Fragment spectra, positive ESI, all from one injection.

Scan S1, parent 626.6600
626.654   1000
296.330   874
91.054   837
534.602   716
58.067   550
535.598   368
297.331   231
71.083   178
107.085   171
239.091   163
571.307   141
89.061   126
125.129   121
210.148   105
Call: Likely benzyl-methyl-dioctadecylazanium, CCCCCCCCCCCCCCCCCC[N+](C)(CCCCCCCCCCCCCCCCCC)Cc1ccccc1 or a close isomer (C44H84N, [M]+). Retention 361 s.

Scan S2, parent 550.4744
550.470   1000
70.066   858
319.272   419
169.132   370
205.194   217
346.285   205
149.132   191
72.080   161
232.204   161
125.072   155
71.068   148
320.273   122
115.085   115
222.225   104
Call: By mass alone: 149.132 C11H17+, 125.072 C6H9N2O+, 115.085 C5H11N2O+, 72.080 C4H10N+, 70.066 C4H8N+. Often a marker: 70.066 (proline immonium); isomers are possible. No confident formula. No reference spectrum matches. Retention 287 s.

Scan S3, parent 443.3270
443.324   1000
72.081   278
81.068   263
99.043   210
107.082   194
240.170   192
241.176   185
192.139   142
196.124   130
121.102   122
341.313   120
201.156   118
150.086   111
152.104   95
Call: By mass alone: 121.102 C9H13+, 72.081 C4H10N+. No confident formula. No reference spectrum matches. Retention 245 s.

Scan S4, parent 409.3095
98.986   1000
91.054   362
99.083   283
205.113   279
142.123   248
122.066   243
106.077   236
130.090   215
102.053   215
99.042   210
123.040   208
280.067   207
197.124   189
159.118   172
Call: By mass alone: 102.053 C4H8NO2+. No confident formula. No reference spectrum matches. Retention 270 s.

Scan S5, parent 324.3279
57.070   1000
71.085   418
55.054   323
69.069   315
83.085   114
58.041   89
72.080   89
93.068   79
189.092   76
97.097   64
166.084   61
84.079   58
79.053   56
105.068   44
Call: Tentative composition C21H42NO+. This scan alone may not settle the call. (p = 0.75). Retention 258 s.
Assigned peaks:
55.054 C4H7+
57.070 C4H9+
69.069 C5H9+
71.085 C5H11+
72.080 C4H10N+
79.053 C6H7+
83.085 C6H11+
84.079 C5H10N+
93.068 C7H9+
105.068 C8H9+

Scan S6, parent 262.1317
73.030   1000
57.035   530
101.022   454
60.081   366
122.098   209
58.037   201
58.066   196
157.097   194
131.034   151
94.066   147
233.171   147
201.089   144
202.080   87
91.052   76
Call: By mass alone: 94.066 C6H8N+, 73.030 C3H5O2+, 60.081 C3H10N+, 58.066 C3H8N+, 57.035 C3H5O+. No confident formula. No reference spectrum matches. Retention 347 s.

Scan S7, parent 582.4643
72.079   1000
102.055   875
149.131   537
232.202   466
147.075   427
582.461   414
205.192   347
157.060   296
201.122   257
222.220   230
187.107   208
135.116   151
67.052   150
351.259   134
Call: By mass alone: 147.075 C5H11N2O3+, 102.055 C4H8NO2+. No confident formula. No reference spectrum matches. Retention 253 s.

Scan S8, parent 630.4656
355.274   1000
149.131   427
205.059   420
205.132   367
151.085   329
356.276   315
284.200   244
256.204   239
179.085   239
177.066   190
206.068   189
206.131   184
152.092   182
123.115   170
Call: No confident formula. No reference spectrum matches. Retention 284 s.

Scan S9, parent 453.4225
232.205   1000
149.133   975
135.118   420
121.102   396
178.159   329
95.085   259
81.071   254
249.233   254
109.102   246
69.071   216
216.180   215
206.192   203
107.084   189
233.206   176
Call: By mass alone: 149.133 C11H17+, 121.102 C9H13+, 109.102 C8H13+, 81.071 C6H9+, 69.071 C5H9+. No confident formula. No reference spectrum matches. Retention 263 s.

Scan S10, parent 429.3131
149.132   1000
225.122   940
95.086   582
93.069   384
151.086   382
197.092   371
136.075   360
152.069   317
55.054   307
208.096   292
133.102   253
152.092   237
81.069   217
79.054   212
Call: By mass alone: 95.086 C7H11+, 79.054 C6H7+, 55.054 C4H7+. No confident formula. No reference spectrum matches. Retention 238 s.

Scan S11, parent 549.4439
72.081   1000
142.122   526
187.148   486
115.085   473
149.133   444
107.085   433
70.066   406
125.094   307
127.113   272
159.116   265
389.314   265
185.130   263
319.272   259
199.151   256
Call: By mass alone: 149.133 C11H17+, 127.113 C8H15O+, 115.085 C5H11N2O+, 72.081 C4H10N+, 70.066 C4H8N+. Often a marker: 70.066 (proline immonium); isomers are possible. No confident formula. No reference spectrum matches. Retention 261 s.

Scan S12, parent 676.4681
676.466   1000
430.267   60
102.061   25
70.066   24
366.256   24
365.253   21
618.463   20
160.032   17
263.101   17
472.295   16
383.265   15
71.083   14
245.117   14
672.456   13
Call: By mass alone: 70.066 C4H8N+. Often a marker: 70.066 (proline immonium); isomers are possible. No confident formula. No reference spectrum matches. Retention 240 s.

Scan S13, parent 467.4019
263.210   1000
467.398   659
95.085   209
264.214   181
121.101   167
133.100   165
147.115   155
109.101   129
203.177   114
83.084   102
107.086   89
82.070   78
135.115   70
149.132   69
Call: By mass alone: 149.132 C11H17+, 109.101 C8H13+, 107.086 C8H11+, 83.084 C6H11+. No confident formula. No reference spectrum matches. Retention 259 s.

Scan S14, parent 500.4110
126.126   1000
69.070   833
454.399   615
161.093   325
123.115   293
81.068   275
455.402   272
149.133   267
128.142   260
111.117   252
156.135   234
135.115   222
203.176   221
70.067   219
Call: By mass alone: 149.133 C11H17+, 126.126 C8H16N+, 111.117 C8H15+, 69.070 C5H9+. No confident formula. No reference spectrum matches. Retention 243 s.

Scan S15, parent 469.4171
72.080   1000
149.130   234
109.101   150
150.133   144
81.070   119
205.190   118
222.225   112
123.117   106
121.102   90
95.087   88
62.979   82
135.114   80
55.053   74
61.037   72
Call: By mass alone: 123.117 C9H15+, 121.102 C9H13+, 95.087 C7H11+, 81.070 C6H9+, 72.080 C4H10N+, 55.053 C4H7+. No confident formula. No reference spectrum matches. Retention 279 s.

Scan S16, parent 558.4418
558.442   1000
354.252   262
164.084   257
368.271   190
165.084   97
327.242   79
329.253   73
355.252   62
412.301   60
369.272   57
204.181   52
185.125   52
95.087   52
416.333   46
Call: By mass alone: 95.087 C7H11+. No confident formula. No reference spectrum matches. Retention 269 s.

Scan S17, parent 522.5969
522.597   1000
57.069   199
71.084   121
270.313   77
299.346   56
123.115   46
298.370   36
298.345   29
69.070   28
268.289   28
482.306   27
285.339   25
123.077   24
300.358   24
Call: Tentative composition C36H76N+. Likely class: Organonitrogen compounds. (p = 0.86). Retention 319 s.
Assigned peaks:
57.069 C4H9+
69.070 C5H9+
71.084 C5H11+
270.313 C18H40N+
298.345 C20H44N+
522.597 precursor
Possible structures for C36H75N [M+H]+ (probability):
N,N-Didodecyl-1-dodecanamine, CCCCCCCCCCCCN(CCCCCCCCCCCC)CCCCCCCCCCCC, p=0.28
16-methyl-N-(16-methylheptadecyl)heptadecan-1-amine, CC(C)CCCCCCCCCCCCCCCNCCCCCCCCCCCCCCCC(C)C, p=0.13
something else, p=0.59

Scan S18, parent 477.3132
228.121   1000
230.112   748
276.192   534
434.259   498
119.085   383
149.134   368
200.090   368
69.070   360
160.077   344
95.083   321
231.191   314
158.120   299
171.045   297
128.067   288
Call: By mass alone: 149.134 C11H17+, 69.070 C5H9+. No confident formula. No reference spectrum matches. Retention 240 s.

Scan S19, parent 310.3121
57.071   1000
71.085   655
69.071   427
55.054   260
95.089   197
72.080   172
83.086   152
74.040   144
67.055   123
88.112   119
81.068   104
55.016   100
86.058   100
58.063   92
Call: Tentative composition C20H40NO+. (p = 0.61). Retention 251 s.
Assigned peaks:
55.054 C4H7+
57.071 C4H9+
67.055 C5H7+
69.071 C5H9+
71.085 C5H11+
72.080 C4H10N+
83.086 C6H11+
88.112 C5H14N+

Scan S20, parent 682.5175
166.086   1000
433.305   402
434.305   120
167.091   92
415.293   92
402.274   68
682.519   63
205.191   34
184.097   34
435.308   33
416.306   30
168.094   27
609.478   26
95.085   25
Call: Tentative composition C41H68N3O5+. This scan alone may not settle the call. (p = 0.52). Retention 274 s.
Assigned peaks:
166.086 C9H12NO2+
402.274 C23H36N3O3+
415.293 C25H39N2O3+
433.305 C25H41N2O4+
434.305 C29H40NO2+
682.519 precursor

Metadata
Source given for the study: Marine sponges, algae and tunicates
Study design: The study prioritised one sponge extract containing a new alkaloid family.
Sample: extract: n-BuOH partition of EtOH extract; material: marine sponge n-BuOH extract; method: UPLC-QTOF MS/MS, Agilent 6545
Title: Marine Specimens Lab
